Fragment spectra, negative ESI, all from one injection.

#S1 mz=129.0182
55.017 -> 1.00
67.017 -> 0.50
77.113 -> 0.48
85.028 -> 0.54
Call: Precursor loses CO2 to 85.028, C2H2O3 to 55.017. Composition C5H5O4-; not identified further. This scan alone may not settle the call. Estimated probability 0.98. Elutes at 8.8 min. CE 30.

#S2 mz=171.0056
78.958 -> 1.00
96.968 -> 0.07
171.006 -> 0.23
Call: Fragment formulas: 96.968 H2O4P-, 78.958 O3P-. [M-H]- of C3H9O6P; best candidate, uncertain: Glycerol 3-phosphate, O=P(O)(O)OCC(O)CO. Estimated probability 0.53. Elutes at 8.9 min. CE 30.
Chance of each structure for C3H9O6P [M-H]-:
  Glycerol 3-phosphate, O=P(O)(O)OCC(O)CO (0.53)
  Glycerol 2-phosphate, O=P(O)(O)OC(CO)CO (0.23)
  something else (0.24)

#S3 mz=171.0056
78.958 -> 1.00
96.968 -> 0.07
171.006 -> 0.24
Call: Fragment formulas: 96.968 H2O4P-, 78.958 O3P-. [M-H]- of C3H9O6P; best candidate, uncertain: Glycerol 3-phosphate, O=P(O)(O)OCC(O)CO. Estimated probability 0.53. Elutes at 8.8 min. CE 30.
Chance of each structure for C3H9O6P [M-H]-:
  Glycerol 3-phosphate, O=P(O)(O)OCC(O)CO (0.53)
  Glycerol 2-phosphate, O=P(O)(O)OC(CO)CO (0.23)
  something else (0.24)

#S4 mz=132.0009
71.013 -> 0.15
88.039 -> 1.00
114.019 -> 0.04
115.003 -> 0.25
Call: Unassigned. The spectrum may be mixed. Elutes at 9.1 min. CE 30.

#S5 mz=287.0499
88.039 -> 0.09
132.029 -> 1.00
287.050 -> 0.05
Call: Fragments with one fitting formula: 88.039 C3H6NO2-. Candidate ion formulas, none certain: C10H11N2O8-, score 0.41. Elutes at 9.1 min. CE 30.

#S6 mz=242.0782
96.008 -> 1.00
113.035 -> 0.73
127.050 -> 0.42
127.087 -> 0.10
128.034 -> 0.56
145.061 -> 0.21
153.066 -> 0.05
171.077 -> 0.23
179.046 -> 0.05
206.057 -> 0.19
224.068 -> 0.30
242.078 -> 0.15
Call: Precursor loses 2 H2O to 206.057, C5H7NO3 to 113.035. Main product ions: 224.068 C9H10N3O4-, 171.077 C7H11N2O3-, 128.034 C5H6NO3-, 127.050 C5H7N2O2-, 113.035 C4H5N2O2-, 96.008 C4H2NO2-. [M-H]- of C9H13N3O5, probably gamma-Glutamyl-beta-cyanoalanine, N#CCC(NC(=O)CCC(N)C(=O)O)C(=O)O. Likely class: Carboxylic acids and derivatives. Estimated probability 0.81. Elutes at 9.0 min. CE 30.
Chance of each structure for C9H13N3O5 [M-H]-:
  gamma-Glutamyl-beta-cyanoalanine, N#CCC(NC(=O)CCC(N)C(=O)O)C(=O)O (0.81)
  something else (0.19)

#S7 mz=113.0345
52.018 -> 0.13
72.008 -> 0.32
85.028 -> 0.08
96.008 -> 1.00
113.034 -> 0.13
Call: Precursor loses NH3 to 96.008. Assigned ions: 96.008 C4H2NO2-, 72.008 C2H2NO2-, 52.018 C3H2N-. Likely formula C4H6N2O2 ([M-H]-, ion C4H5N2O2-). Estimated probability 0.79. Elutes at 9.0 min. CE 30.
Chance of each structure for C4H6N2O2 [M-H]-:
  3-Cyanoalanine, N#CCC(N)C(=O)O (0.14)
  muscimol, NCc1cc(=O)[nH]o1 (0.09)
  3-amino-5-hydroxy-3,4-dihydropyrrol-2-one, NC1CC(O)=NC1=O (0.07)
  2,5-Diketopiperazine, OC1=NCC(O)=NC1 (0.06)
  N#CCC(O)C(N)=O (in silico) (0.03)
  something else (0.61)

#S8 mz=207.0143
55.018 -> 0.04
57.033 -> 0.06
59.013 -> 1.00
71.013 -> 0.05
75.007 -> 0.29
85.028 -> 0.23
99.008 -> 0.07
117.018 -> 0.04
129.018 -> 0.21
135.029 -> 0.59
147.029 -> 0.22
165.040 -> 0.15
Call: Likely formula C6H8O8 ([M-H]-, ion C6H7O8-). Estimated probability 0.83. The spectrum may be mixed. Elutes at 9.1 min. CE 30.
Chance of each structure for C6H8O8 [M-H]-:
  3,4-dihydroxy-2-oxalooxybutanoic acid, O=C(O)C(=O)OC(C(=O)O)C(O)CO (0.29)
  something else (0.71)

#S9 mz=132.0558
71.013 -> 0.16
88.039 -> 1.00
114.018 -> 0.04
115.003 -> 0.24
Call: Ion formula probably C7H6N3-. Some main peaks are unassigned, so the spectrum may be mixed. The spectrum may be mixed. Elutes at 9.1 min. CE 30.

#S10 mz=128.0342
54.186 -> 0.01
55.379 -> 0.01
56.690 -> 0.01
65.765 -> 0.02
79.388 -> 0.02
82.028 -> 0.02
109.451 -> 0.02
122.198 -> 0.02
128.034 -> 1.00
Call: Precursor loses CH2O2 to 82.028. Composition C5H6NO3-; not identified further. This scan alone may not settle the call. Elutes at 8.8 min. CE 30.

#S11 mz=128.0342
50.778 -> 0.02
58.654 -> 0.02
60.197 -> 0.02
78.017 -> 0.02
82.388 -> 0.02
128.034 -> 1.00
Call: Ion formula probably C5H6NO3-. This scan alone may not settle the call. Elutes at 9.0 min. CE 30.

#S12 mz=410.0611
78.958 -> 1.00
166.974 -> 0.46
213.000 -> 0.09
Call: Reads as inorganic or metal-containing ion. Estimated probability 0.65. Elutes at 9.0 min. CE 30.

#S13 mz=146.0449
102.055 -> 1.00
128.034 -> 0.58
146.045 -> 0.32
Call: Precursor loses H2O to 128.034, CO2 to 102.055. Fragment formulas: 128.034 C5H6NO3-, 102.055 C4H8NO2-. [M-H]- of C5H9NO4: glutamic acid, NC(CCC(=O)O)C(=O)O. Estimated probability 0.96. Elutes at 8.7 min. CE 30.
Chance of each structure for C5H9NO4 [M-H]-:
  glutamic acid, NC(CCC(=O)O)C(=O)O (0.96)
  something else (0.04)

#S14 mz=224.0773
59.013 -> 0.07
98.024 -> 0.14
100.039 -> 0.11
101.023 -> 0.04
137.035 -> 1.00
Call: [M+HCOO]- of C6H13NO5; best candidate, uncertain: 2-amino-3,4,5,6-tetrahydroxyhexanal, NC(C=O)C(O)C(O)C(O)CO. Some main peaks are unassigned, so the spectrum may be mixed. Elutes at 8.9 min. CE 30.

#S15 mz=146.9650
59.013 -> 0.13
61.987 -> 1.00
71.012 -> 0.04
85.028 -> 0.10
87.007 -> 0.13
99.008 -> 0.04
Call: No confident match or formula. Elutes at 8.9 min. CE 30.

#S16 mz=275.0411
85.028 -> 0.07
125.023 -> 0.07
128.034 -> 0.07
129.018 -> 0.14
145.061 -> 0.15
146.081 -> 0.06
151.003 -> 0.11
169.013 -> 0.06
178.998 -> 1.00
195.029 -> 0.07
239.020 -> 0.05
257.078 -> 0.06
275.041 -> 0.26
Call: Assigned ions: 195.029 C9H7O5-, 129.018 C5H5O4-, 125.023 C6H5O3-, 85.028 C4H5O2-. Ion formula probably C10H11O9-. Estimated probability 0.66. Elutes at 8.8 min. CE 30.

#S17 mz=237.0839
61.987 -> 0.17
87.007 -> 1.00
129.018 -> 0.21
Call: Fragments with one fitting formula: 87.007 C3H3O3-. Candidate ion formulas, none certain: C6H13N4O6-, score 0.80. The spectrum may be mixed. Elutes at 8.7 min. CE 30.

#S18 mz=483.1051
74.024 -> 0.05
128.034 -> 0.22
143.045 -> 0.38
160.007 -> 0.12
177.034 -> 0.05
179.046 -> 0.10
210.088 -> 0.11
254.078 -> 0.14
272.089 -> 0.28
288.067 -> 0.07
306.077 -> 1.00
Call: Peaks explained: 160.007 C5H6NO3S-, 143.045 C5H7N2O3-, 128.034 C5H6NO3-. Ion formula probably C16H27N4O7S3-. Estimated probability 0.57. Elutes at 8.8 min. CE 30.
Chance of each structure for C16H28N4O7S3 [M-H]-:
  Sulforaphane-glutathione, C[S+]([O-])CCCCN=C(S)SCC(NC(=O)CCC(N)C(=O)O)C(=O)NCC(=O)O (0.49)
  something else (0.51)

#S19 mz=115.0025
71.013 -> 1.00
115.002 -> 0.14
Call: Precursor loses CO2 to 71.013. Likely formula C4H4O4 ([M-H]-, ion C4H3O4-). This scan alone may not settle the call. Estimated probability 0.82. Elutes at 9.0 min. CE 30.
Chance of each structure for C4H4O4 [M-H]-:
  Fumaric acid, O=C(O)C=CC(=O)O (0.33)
  3-hydroxy-4-oxobut-2-enoic acid, O=CC(O)=CC(=O)O (0.03)
  something else (0.64)

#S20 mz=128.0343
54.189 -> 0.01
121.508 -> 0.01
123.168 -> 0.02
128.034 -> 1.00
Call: Ion formula probably C5H6NO3-. This scan alone may not settle the call. Elutes at 9.0 min. CE 30.

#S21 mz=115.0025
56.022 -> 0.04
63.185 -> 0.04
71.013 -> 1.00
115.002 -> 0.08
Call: Precursor loses CO2 to 71.013. Likely formula C4H4O4 ([M-H]-, ion C4H3O4-). This scan alone may not settle the call. Estimated probability 0.82. Elutes at 8.9 min. CE 30.
Chance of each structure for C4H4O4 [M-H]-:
  Fumaric acid, O=C(O)C=CC(=O)O (0.33)
  3-hydroxy-4-oxobut-2-enoic acid, O=CC(O)=CC(=O)O (0.03)
  something else (0.64)

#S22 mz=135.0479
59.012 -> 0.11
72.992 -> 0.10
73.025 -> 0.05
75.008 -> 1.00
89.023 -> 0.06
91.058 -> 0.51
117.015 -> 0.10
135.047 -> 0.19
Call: Precursor loses CO2 to 91.058. Fragments with one fitting formula: 59.012 C2H3O2-. The spectrum may be mixed. Elutes at 9.1 min. CE 30.

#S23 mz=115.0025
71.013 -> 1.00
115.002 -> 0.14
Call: Precursor loses CO2 to 71.013. Likely formula C4H4O4 ([M-H]-, ion C4H3O4-). This scan alone may not settle the call. Estimated probability 0.82. Elutes at 8.8 min. CE 30.
Chance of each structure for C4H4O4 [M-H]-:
  Fumaric acid, O=C(O)C=CC(=O)O (0.33)
  2-oxooxetane-3-carboxylic acid, O=C(O)C1COC1=O (0.04)
  3-hydroxy-4-oxobut-2-enoic acid, O=CC(O)=CC(=O)O (0.03)
  something else (0.60)

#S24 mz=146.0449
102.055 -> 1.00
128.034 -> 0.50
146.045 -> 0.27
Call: Precursor loses H2O to 128.034, CO2 to 102.055. [M-H]- of C5H9NO4: glutamic acid, NC(CCC(=O)O)C(=O)O. Likely class: Carboxylic acids and derivatives. Estimated probability 0.96. Elutes at 8.8 min. CE 30.
Chance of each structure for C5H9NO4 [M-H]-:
  glutamic acid, NC(CCC(=O)O)C(=O)O (0.96)
  something else (0.04)

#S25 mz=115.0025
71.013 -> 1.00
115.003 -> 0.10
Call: Precursor loses CO2 to 71.013. [M-H-H2O]- of C4H6O5; best candidate, uncertain: Malic acid, O=C(O)CC(O)C(=O)O. This ion alone may not settle the call. Estimated probability 0.68. Elutes at 9.1 min. CE 30.

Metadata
Species: Arabidopsis thaliana
Acquired on: Thermo Q Exactive HF hybrid Orbitrap
Material: plant tissue
Method: HILIC amide, negative mode
Dataset: Arabidopsis Nit1 knockout metabolomics
Accession: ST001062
